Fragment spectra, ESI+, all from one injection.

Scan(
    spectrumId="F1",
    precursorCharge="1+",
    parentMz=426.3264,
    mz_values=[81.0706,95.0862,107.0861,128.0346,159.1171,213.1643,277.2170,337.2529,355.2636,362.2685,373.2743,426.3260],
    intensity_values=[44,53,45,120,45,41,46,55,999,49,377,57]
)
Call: Fragments with one fitting formula: 128.0346 C5H6NO3+, 95.0862 C7H11+. Formula: undetermined. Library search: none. Retention time: 420 s.

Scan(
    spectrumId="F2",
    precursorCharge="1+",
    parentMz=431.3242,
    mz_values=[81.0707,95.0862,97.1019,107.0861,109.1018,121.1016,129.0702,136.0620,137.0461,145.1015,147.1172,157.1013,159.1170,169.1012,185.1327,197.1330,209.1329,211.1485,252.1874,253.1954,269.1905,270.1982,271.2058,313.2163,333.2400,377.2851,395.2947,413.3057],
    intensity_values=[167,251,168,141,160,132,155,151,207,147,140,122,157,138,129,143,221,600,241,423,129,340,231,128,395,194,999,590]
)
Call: Fragments with one fitting formula: 169.1012 C13H13+, 159.1170 C12H15+, 157.1013 C12H13+, 147.1172 C11H15+, 145.1015 C11H13+, 137.0461 C5H5N4O+, 136.0620 C5H6N5+, 129.0702 C10H9+, 121.1016 C9H13+, 109.1018 C8H13+, 107.0861 C8H11+, 97.1019 C7H13+, 95.0862 C7H11+, 81.0707 C6H9+. Possible markers: 136.0620 (protonated adenine). Formula: undetermined. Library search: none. Retention time: 421 s.

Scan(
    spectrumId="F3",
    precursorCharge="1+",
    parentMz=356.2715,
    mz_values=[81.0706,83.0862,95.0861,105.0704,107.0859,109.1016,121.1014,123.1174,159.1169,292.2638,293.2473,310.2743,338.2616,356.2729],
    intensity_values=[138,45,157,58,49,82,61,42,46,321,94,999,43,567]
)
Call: Fragments with one fitting formula: 121.1014 C9H13+, 109.1016 C8H13+, 105.0704 C8H9+, 95.0861 C7H11+, 81.0706 C6H9+. Ranked ion formulas (unconfirmed): C20H39NO2P+ (100% of fragment height). The first would be C20H38NO2P as [M+H]+. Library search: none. Retention time: 421 s.

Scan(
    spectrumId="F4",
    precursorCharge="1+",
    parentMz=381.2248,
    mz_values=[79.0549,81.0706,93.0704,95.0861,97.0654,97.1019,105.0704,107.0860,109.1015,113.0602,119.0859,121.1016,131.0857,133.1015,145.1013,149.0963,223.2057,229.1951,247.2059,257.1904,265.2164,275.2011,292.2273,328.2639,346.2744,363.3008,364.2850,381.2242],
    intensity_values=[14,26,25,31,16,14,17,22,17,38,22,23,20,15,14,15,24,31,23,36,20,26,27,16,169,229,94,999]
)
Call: Best ion formula, uncertain: C19H34NaO6+. Retention time: 421 s.

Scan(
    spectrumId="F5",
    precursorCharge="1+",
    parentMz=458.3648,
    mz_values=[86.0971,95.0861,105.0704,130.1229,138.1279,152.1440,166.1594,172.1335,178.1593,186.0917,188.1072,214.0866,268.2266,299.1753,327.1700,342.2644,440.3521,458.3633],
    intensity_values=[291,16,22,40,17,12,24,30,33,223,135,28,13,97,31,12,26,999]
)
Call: Ranked ion formulas (unconfirmed): C29H48NO3+ (85% of fragment height). If C29H48NO3+: main product ions: 440.3521 C29H46NO2+, 268.2266 C16H30NO2+, 214.0866 C13H12NO2+, 188.1072 C12H14NO+, 186.0917 C12H12NO+, 178.1593 C12H20N+, 172.1335 C9H18NO2+, 166.1594 C11H20N+, 152.1440 C10H18N+, 138.1279 C9H16N+, 130.1229 C7H16NO+, 105.0704 C8H9+, 95.0861 C7H11+, 86.0971 C5H12N+. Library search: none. Retention time: 422 s.

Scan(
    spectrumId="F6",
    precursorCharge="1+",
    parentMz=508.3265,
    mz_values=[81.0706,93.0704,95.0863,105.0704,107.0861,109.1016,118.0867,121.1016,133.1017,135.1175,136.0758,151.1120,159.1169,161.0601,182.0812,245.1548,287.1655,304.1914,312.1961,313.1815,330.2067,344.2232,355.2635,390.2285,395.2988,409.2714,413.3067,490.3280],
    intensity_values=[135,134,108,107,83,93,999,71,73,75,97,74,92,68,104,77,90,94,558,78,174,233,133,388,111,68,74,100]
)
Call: Fragments with one fitting formula: 159.1169 C12H15+, 151.1120 C10H15O+, 136.0758 C8H10NO+, 135.1175 C10H15+, 133.1017 C10H13+, 121.1016 C9H13+, 118.0867 C5H12NO2+, 109.1016 C8H13+, 107.0861 C8H11+, 105.0704 C8H9+, 95.0863 C7H11+, 93.0704 C7H9+, 81.0706 C6H9+. Formula: undetermined. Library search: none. Retention time: 423 s.

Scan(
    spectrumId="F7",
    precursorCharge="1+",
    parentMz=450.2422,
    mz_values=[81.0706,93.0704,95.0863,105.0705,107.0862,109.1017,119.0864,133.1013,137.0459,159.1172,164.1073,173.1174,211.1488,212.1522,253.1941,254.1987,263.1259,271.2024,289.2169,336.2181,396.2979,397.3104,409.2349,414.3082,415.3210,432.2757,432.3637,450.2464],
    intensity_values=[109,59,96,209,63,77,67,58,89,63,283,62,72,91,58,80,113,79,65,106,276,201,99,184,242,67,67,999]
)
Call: Fragments with one fitting formula: 164.1073 C10H14NO+, 159.1172 C12H15+, 137.0459 C5H5N4O+, 133.1013 C10H13+, 119.0864 C9H11+, 109.1017 C8H13+, 107.0862 C8H11+, 105.0705 C8H9+, 95.0863 C7H11+, 93.0704 C7H9+, 81.0706 C6H9+. Formula: undetermined. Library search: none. Retention time: 423 s.

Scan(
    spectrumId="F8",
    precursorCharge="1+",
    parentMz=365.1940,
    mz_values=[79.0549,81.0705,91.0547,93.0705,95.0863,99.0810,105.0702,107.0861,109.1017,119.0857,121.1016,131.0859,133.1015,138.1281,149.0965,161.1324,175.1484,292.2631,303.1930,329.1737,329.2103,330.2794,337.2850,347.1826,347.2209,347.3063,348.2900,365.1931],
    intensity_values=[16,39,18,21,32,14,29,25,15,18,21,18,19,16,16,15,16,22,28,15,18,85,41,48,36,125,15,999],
    ann=["C6H7+","C6H9+","C7H7+","C7H9+","C7H11+","C6H11O+","C8H9+","C8H11+","C8H13+","C9H11+","C9H13+","C10H11+","C10H13+","","C10H13O+","C12H17+","C13H19+","","C17H28NaO3+ (loss of CH2O3)","","","","","C18H28NaO5+ (loss of H2O)","","","","C18H30NaO6+ (precursor)"]
)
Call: C18H30NaO6+; most likely C18H30O6 as [M+Na]+. No structure assigned. Estimated probability 0.71. Retention time: 423 s.
Candidates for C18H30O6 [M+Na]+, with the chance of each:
- 2,3-Dinor-TXB2 (LMFA03030003), CCCCCC(O)C=CC1OC(O)CC(O)C1CC=CCC(=O)O: 11%
- not listed: 89%

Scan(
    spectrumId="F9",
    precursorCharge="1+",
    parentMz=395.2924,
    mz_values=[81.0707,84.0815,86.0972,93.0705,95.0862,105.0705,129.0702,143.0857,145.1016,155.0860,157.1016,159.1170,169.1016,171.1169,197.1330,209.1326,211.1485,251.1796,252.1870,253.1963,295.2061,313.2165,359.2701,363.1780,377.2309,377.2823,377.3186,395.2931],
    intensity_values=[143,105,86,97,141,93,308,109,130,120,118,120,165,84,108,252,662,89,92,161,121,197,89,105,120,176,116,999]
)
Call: Neutral losses: H2O to 377.2823. Ranked ion formulas (unconfirmed): C22H39N2O4+ (87% of fragment height). The first would be C22H38N2O4 as [M+H]+. If C22H39N2O4+: peaks explained: 377.2823 C22H37N2O3+, 359.2701 C22H35N2O2+, 313.2165 C21H29O2+, 295.2061 C21H27O+, 253.1963 C19H25+, 251.1796 C19H23+, 211.1485 C16H19+, 209.1326 C16H17+, 197.1330 C15H17+, 171.1169 C13H15+, 169.1016 C13H13+, 159.1170 C12H15+, 157.1016 C12H13+, 155.0860 C12H11+, 145.1016 C11H13+, 143.0857 C11H11+, 129.0702 C10H9+, 105.0705 C8H9+, 95.0862 C7H11+, 93.0705 C7H9+, 86.0972 C5H12N+, 84.0815 C5H10N+, 81.0707 C6H9+. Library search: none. Retention time: 425 s.

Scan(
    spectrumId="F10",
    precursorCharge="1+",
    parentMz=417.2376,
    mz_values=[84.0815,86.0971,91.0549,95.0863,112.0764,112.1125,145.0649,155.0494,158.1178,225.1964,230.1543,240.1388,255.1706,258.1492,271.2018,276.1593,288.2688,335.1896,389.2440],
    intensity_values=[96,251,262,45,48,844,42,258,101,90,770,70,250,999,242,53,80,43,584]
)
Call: Neutral losses: CO to 389.2440. Ranked ion formulas (unconfirmed): C23H33N2O5+ (97% of fragment height). The first would be C23H32N2O5 as [M+H]+. If C23H33N2O5+: assigned ions: 389.2440 C22H33N2O4+, 276.1593 C16H22NO3+, 271.2018 C14H27N2O3+, 258.1492 C16H20NO2+, 255.1706 C13H23N2O3+, 240.1388 C16H18NO+, 230.1543 C15H20NO+, 225.1964 C13H25N2O+, 158.1178 C8H16NO2+, 155.0494 C11H7O+, 145.0649 C10H9O+, 112.1125 C7H14N+, 112.0764 C6H10NO+, 95.0863 C7H11+, 91.0549 C7H7+, 86.0971 C5H12N+, 84.0815 C5H10N+. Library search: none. Retention time: 425 s.

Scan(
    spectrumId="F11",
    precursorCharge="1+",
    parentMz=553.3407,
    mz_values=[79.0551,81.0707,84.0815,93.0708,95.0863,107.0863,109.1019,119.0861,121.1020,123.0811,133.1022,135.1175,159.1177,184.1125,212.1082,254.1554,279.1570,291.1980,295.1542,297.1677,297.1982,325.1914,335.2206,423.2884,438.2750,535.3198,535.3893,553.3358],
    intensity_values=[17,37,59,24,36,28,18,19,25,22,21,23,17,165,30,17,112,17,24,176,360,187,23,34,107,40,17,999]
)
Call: Fragments with one fitting formula: 135.1175 C10H15+, 123.0811 C8H11O+, 121.1020 C9H13+, 119.0861 C9H11+, 109.1019 C8H13+, 107.0863 C8H11+, 95.0863 C7H11+, 93.0708 C7H9+, 84.0815 C5H10N+, 81.0707 C6H9+. Possible markers: 84.0815 (lysine or pipecolate immonium). Formula: undetermined. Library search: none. Retention time: 426 s.

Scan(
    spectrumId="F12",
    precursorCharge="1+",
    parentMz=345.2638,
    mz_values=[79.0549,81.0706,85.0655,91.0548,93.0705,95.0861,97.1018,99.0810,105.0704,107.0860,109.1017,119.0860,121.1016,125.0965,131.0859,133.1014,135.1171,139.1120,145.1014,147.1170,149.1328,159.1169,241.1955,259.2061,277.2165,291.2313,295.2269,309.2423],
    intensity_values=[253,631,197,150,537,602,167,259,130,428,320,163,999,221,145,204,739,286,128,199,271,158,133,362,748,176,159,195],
    ann=["C6H7+","C6H9+","C5H9O+","C7H7+","C7H9+","C7H11+","C7H13+","C6H11O+","C8H9+","C8H11+","C8H13+","C9H11+","C9H13+","C8H13O+","C10H11+","C10H13+","C10H15+","C9H15O+","C11H13+","C11H15+","C11H17+","C12H15+","C18H25+","C18H27O+ (loss of CH10O4)","C18H29O2+ (loss of CH8O3)","C19H31O2+ (loss of 3 H2O)","C18H31O3+ (loss of CH6O2)","C19H33O3+ (loss of 2 H2O)"]
)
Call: Tentatively the lipid FA 18:1;O3 methyl ester (C19H36O5, [M+H]+). Estimated probability 0.53. Retention time: 427 s.

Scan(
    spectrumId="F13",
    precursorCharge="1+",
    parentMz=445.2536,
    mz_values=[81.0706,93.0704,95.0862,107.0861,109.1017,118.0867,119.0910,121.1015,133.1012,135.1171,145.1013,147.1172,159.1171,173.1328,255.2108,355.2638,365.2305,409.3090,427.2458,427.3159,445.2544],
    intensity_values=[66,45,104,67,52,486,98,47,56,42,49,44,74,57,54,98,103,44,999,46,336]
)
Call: Ranked ion formulas (unconfirmed): C21H37N2O8+ (83% of fragment height). The first would be C21H36N2O8 as [M+H]+. If C21H37N2O8+: assigned ions: 427.2458 C21H35N2O7+, 365.2305 C16H33N2O7+, 255.2108 C19H27+, 173.1328 C13H17+, 159.1171 C12H15+, 147.1172 C11H15+, 145.1013 C11H13+, 135.1171 C10H15+, 133.1012 C10H13+, 121.1015 C9H13+, 118.0867 C5H12NO2+, 109.1017 C8H13+, 107.0861 C8H11+, 95.0862 C7H11+, 93.0704 C7H9+, 81.0706 C6H9+. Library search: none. Retention time: 429 s.

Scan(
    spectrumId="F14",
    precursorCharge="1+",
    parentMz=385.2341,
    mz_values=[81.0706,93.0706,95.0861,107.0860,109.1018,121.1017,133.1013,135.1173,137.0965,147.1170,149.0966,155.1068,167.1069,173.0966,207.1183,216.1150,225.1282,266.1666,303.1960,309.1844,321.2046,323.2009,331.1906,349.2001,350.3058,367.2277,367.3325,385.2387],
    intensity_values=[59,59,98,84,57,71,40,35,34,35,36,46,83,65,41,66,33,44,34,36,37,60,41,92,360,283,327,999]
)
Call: Fragments with one fitting formula: 155.1068 C9H15O2+, 149.0966 C10H13O+, 147.1170 C11H15+, 137.0965 C9H13O+, 135.1173 C10H15+, 133.1013 C10H13+, 121.1017 C9H13+, 109.1018 C8H13+, 107.0860 C8H11+, 95.0861 C7H11+, 93.0706 C7H9+, 81.0706 C6H9+. Formula: undetermined. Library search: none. Retention time: 430 s.

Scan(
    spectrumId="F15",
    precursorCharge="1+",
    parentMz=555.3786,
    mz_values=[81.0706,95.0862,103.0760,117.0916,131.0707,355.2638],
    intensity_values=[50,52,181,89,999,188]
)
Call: Fragments with one fitting formula: 131.0707 C6H11O3+, 117.0916 C6H13O2+, 103.0760 C5H11O2+, 95.0862 C7H11+, 81.0706 C6H9+. Ranked ion formulas (unconfirmed): C33H51N2O5+ (86% of fragment height). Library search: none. Retention time: 431 s.

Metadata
Source: Mus musculus
Mass spectrometer: Q Exactive
Preparation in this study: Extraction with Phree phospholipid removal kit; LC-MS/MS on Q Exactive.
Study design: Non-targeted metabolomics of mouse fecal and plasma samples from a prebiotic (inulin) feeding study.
Treatment: inulin prebiotic
Material: feces
Extract: Phree phospholipid removal kit
Project: Plasma and Fecal Samples
MassIVE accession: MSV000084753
